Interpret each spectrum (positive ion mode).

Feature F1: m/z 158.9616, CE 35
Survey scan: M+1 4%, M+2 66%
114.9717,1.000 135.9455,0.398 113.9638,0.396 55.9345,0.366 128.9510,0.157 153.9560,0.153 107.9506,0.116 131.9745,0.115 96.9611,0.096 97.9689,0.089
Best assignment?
Reads as inorganic or metal-containing ion. Estimated probability 0.80. RT = 0.3 min

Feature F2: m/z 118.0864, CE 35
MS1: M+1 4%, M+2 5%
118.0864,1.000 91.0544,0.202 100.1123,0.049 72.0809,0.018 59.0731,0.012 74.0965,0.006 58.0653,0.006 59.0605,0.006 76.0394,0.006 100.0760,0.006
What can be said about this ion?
Composition C5H12NO2+; not identified further. RT = 0.3 min

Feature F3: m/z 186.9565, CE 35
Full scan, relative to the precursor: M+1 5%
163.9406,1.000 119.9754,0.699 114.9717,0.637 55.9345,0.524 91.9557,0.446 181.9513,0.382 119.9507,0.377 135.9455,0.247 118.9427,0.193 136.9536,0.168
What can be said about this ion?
Reads as inorganic or metal-containing ion. Estimated probability 0.80. RT = 0.3 min

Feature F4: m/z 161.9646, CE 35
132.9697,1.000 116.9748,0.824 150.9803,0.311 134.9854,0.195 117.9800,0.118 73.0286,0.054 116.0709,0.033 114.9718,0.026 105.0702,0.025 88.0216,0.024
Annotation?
Reads as inorganic or metal-containing ion. Estimated probability 0.80. The spectrum may be mixed. RT = 0.3 min

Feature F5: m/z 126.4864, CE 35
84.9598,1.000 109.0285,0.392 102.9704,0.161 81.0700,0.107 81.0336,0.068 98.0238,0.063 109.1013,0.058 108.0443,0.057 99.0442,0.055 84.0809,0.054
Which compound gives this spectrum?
No annotation. RT = 0.3 min

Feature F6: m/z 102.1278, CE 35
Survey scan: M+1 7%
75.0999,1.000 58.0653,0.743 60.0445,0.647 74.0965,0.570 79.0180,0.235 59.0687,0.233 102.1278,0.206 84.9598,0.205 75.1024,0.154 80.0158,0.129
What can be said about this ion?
Composition C6H16N+; not identified further. A better scan would help confirm this. Much of the strong signal is not assigned to this ion. RT = 0.3 min

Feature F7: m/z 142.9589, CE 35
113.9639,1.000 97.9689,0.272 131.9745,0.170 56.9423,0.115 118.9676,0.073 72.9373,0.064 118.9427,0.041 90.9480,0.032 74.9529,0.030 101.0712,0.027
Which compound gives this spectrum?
Probably not a sample metabolite as such: chromium adduct ion, CrC6H3O+. Estimated probability 0.63. The spectrum may be mixed. RT = 0.3 min

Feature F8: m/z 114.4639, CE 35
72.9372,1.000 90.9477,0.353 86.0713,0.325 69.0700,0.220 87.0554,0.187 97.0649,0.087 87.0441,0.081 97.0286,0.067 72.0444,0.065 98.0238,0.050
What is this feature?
No annotation. RT = 0.3 min

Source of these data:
Instrument: Thermo Orbitrap Exploris 480
Run type: pooled QC
This injection: material: Urine; chromatography: Reversed phase; ACQUITY UPLC HSS C18 (100 x 2.1mm,1.8um)
Title: Urine Metabolite Profiling in Indian Male Population at High Altitude using Liquid Chromatography – Mass Spectrometry: A Longitudinal Pilot Study
